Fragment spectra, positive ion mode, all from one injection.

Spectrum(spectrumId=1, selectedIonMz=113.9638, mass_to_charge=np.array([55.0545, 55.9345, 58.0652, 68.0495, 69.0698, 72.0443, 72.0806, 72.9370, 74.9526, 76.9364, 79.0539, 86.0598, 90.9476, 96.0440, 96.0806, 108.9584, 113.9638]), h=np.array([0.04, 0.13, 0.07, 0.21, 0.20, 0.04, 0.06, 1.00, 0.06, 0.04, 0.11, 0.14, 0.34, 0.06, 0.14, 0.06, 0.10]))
Likely iron adduct ion: FeC2H4NO+. Confidence 0.97. RT 98 s.

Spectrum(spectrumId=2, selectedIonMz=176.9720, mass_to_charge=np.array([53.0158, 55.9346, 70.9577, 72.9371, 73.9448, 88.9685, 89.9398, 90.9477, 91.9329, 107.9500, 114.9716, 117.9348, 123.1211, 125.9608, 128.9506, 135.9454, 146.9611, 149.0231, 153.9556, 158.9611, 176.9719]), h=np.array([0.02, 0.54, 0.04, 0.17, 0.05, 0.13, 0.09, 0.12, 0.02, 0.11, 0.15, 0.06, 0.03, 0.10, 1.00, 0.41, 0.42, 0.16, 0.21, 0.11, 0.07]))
Reads as inorganic or metal-containing ion. Confidence 0.80. RT 98 s.

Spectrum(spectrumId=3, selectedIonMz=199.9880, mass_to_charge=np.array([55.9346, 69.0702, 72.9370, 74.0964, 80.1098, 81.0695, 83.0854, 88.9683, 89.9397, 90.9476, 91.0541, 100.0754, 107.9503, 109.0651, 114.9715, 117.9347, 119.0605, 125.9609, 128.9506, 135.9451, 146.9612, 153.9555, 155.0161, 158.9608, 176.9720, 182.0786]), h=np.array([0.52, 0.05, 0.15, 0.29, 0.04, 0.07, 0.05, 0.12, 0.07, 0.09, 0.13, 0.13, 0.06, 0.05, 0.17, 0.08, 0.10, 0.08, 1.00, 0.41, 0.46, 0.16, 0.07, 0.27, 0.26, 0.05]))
Reads as inorganic or metal-containing ion. Confidence 0.80. RT 98 s.

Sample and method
Species: Mus musculus
MS platform: Q Exactive
Study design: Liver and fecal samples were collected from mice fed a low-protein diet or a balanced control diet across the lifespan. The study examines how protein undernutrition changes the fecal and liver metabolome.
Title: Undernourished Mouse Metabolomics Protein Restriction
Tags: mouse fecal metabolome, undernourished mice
